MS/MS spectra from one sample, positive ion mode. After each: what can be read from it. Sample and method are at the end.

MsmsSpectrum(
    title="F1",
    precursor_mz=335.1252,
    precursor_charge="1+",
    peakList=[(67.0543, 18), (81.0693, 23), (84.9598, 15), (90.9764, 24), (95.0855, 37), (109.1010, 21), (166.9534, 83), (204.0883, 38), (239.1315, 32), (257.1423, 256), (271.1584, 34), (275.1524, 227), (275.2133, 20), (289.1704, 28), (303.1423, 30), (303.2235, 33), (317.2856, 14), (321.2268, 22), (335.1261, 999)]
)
No formula scored well. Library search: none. Observed at 903 s.

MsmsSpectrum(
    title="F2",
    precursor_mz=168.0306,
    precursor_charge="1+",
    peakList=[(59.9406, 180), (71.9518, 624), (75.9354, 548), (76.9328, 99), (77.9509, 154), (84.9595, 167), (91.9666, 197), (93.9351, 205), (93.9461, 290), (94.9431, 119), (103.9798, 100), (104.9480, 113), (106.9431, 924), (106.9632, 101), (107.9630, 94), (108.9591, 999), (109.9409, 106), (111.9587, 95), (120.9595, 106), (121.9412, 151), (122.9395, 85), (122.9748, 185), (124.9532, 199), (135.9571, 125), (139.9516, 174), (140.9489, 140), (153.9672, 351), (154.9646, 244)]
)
Likely inorganic or metal-containing ion. Observed at 903 s.

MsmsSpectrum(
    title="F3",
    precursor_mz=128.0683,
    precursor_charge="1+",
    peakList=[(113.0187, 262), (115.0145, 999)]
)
The ion is C4H11NNaO2+. This ion alone may not settle the call. Some main peaks are unassigned, so the spectrum may be mixed. Observed at 903 s.

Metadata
Sample origin: Mus musculus
Instrument: Q Exactive HF
Material: pancreatic islets
Project: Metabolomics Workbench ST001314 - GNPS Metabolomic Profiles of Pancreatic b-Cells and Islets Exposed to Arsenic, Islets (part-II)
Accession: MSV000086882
